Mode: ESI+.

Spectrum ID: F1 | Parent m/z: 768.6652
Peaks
151.076 <100> C9H11O2+, 149.132 <30> C11H17+
109.096 <28>, 191.110 <22>
177.164 <17> C13H21+, 137.128 <14>
191.099 <14>, 205.126 <12>
163.148 <12> C12H19+, 121.101 <10>
Annotation: Tentative composition C53H86NO2+. A better scan would help confirm this. tR 428 s. Collision energy 20.

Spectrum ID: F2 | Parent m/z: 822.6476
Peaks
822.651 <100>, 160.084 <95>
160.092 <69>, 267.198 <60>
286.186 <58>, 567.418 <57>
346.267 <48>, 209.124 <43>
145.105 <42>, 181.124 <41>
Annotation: No confident formula. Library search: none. tR 435 s. Collision energy 20.

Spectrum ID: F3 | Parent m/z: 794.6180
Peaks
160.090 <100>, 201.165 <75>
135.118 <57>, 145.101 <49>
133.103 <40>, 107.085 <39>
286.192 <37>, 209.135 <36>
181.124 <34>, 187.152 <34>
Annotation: By mass alone: 135.118 C10H15+, 107.085 C8H11+. No confident formula. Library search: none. tR 412 s. Collision energy 20.

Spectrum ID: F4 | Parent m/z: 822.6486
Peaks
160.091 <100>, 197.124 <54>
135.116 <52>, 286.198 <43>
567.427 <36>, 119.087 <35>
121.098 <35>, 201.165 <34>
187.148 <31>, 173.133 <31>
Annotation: By mass alone: 173.133 C13H17+, 119.087 C9H11+. No confident formula. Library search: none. tR 437 s. Collision energy 20.

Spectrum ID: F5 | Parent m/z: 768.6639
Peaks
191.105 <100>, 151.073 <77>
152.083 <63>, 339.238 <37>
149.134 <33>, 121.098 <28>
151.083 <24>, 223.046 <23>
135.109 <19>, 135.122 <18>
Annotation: Tentative composition C53H86NO2+. A better scan would help confirm this. Some main peaks are unassigned, so the spectrum may be mixed. tR 428 s. Collision energy 20.

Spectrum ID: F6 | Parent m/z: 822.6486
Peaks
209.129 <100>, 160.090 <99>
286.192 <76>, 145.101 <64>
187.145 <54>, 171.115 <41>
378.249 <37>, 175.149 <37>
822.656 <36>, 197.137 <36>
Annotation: No confident formula. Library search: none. tR 437 s. Collision energy 20.

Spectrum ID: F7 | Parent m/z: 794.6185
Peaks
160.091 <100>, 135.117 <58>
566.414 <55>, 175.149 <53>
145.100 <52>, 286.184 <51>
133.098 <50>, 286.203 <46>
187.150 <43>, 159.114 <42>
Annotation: By mass alone: 135.117 C10H15+. No confident formula. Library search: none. tR 414 s. Collision energy 20.

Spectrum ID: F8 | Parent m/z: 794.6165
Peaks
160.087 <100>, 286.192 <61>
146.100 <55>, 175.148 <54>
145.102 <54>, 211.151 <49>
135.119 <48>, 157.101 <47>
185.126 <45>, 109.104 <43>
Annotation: By mass alone: 157.101 C12H13+, 145.102 C11H13+. No confident formula. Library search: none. tR 413 s. Collision energy 20.

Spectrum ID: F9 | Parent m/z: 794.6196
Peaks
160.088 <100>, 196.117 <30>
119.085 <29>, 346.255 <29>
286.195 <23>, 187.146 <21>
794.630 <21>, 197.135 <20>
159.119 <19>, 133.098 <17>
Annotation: By mass alone: 119.085 C9H11+. No confident formula. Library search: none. tR 416 s. Collision energy 20.

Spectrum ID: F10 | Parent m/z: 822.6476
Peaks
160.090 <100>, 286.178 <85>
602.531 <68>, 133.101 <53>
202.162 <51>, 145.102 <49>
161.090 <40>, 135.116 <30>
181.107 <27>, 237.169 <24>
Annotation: By mass alone: 145.102 C11H13+, 133.101 C10H13+. No confident formula. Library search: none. tR 434 s. Collision energy 20.

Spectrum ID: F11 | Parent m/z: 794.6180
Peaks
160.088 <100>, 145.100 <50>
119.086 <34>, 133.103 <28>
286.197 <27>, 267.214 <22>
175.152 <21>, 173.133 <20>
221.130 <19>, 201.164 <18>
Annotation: By mass alone: 173.133 C13H17+, 119.086 C9H11+. No confident formula. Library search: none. tR 412 s. Collision energy 20.

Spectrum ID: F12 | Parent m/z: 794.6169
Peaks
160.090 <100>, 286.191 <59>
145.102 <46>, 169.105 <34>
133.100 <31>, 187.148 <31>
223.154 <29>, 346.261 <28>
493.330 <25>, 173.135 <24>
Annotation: By mass alone: 145.102 C11H13+. No confident formula. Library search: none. tR 413 s. Collision energy 20.

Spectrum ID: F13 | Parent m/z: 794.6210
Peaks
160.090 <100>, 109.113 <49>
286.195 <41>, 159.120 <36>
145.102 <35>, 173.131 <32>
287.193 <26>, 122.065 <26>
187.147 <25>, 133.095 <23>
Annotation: By mass alone: 145.102 C11H13+. No confident formula. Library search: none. tR 417 s. Collision energy 20.

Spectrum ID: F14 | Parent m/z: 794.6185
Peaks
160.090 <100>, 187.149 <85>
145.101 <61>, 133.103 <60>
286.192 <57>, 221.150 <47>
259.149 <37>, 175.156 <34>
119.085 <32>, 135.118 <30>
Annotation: By mass alone: 145.101 C11H13+, 135.118 C10H15+. No confident formula. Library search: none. tR 414 s. Collision energy 20.

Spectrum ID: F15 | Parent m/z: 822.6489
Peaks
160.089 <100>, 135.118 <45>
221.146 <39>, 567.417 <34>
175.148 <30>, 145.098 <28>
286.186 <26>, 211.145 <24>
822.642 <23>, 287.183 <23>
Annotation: By mass alone: 135.118 C10H15+. No confident formula. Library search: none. tR 438 s. Collision energy 20.

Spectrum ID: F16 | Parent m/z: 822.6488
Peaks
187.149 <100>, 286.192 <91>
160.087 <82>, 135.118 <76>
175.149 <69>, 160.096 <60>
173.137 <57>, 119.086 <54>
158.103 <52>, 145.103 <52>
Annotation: By mass alone: 135.118 C10H15+, 119.086 C9H11+. No confident formula. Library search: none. tR 439 s. Collision energy 20.

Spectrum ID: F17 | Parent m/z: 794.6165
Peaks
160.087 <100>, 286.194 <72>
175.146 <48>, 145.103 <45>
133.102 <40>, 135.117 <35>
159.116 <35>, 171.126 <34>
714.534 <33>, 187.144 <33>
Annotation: By mass alone: 135.117 C10H15+, 133.102 C10H13+. No confident formula. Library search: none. tR 413 s. Collision energy 20.

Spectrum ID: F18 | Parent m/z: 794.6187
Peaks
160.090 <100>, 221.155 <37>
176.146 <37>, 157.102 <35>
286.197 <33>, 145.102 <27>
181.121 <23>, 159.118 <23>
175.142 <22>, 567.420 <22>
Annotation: By mass alone: 157.102 C12H13+, 145.102 C11H13+. No confident formula. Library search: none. tR 415 s. Collision energy 20.

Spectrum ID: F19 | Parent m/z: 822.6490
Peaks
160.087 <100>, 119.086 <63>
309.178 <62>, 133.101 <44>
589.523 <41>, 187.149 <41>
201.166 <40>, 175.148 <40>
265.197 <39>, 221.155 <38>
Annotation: By mass alone: 133.101 C10H13+, 119.086 C9H11+. No confident formula. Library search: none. tR 438 s. Collision energy 20.

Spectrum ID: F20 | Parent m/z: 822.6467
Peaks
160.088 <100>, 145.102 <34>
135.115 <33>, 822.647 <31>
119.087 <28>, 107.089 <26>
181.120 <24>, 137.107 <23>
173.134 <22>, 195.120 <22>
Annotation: By mass alone: 145.102 C11H13+. No confident formula. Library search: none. tR 436 s. Collision energy 20.

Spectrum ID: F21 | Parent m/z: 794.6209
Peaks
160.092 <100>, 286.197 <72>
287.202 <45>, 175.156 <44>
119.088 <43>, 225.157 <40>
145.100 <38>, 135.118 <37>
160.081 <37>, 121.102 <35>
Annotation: By mass alone: 135.118 C10H15+. No confident formula. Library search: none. tR 416 s. Collision energy 20.

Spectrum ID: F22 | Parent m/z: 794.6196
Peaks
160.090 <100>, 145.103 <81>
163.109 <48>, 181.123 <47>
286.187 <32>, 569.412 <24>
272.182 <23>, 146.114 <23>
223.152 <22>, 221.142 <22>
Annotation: No confident formula. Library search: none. tR 416 s. Collision energy 20.

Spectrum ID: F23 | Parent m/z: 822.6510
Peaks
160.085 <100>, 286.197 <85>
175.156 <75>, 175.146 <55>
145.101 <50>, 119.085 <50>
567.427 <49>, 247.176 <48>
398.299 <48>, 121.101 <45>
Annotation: By mass alone: 145.101 C11H13+. No confident formula. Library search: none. tR 436 s. Collision energy 20.

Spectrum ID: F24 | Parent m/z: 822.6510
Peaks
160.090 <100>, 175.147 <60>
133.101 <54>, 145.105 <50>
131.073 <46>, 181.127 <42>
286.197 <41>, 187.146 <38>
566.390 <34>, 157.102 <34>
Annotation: By mass alone: 157.102 C12H13+, 133.101 C10H13+. No confident formula. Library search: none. tR 436 s. Collision energy 20.

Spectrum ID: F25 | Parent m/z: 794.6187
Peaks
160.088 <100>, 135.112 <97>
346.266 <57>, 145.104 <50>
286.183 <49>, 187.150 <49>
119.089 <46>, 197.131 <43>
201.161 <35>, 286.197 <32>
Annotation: By mass alone: 135.112 C5H15N2O2+. No confident formula. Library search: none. tR 415 s. Collision energy 20.

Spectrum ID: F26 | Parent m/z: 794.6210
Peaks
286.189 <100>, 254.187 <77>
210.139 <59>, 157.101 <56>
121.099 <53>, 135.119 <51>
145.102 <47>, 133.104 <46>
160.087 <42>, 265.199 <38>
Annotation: By mass alone: 145.102 C11H13+. No confident formula. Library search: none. tR 417 s. Collision energy 20.

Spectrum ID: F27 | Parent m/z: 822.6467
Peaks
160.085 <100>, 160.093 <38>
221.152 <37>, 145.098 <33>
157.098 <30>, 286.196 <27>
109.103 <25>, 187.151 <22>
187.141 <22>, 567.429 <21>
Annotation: No confident formula. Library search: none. tR 435 s. Collision energy 20.

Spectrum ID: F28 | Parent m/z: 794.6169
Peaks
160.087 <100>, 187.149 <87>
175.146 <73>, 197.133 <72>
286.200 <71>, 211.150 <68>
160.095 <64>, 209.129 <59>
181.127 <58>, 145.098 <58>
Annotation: No confident formula. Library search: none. tR 413 s. Collision energy 20.

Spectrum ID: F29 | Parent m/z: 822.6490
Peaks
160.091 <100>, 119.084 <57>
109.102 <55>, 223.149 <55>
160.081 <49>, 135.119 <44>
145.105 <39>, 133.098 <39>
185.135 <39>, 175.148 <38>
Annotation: By mass alone: 109.102 C8H13+. No confident formula. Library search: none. tR 438 s. Collision energy 20.

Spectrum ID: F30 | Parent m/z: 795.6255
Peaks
160.089 <100>, 145.101 <73> C11H13+
133.102 <65> C10H13+, 173.128 <47>
201.165 <47> C15H21+, 119.085 <46> C9H11+
135.118 <43> C10H15+, 286.192 <41>
175.152 <38>, 157.102 <37> C12H13+
Annotation: Tentative composition C54H83O4+. tR 412 s. Collision energy 20.

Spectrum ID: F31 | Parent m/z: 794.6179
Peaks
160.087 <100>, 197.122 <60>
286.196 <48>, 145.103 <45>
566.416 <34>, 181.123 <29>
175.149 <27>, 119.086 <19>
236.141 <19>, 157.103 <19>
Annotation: By mass alone: 119.086 C9H11+. No confident formula. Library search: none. tR 414 s. Collision energy 20.

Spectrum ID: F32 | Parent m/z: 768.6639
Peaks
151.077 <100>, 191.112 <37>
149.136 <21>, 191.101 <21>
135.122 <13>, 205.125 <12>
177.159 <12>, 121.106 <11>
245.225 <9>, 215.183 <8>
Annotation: Composition C53H86NO2+; not identified further. A better scan would help confirm this. Some main peaks are unassigned, so the spectrum may be mixed. tR 429 s. Collision energy 20.

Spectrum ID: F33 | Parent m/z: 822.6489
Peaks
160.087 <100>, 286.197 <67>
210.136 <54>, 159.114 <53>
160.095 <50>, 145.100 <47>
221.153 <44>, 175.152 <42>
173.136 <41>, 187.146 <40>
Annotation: No confident formula. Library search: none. tR 438 s. Collision energy 20.

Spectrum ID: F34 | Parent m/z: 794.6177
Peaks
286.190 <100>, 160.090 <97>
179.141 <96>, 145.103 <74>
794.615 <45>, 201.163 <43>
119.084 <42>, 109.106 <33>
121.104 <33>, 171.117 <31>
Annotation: By mass alone: 171.117 C13H15+. No confident formula. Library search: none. tR 417 s. Collision energy 20.

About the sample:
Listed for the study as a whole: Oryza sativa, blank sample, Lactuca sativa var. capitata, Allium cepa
Mass spectrometer: Waters Xevo G2 Q-Tof
Sample metadata: organism: Cucurbita maxima; tissue: fruit storage parenchyma(fruit flesh)
Project: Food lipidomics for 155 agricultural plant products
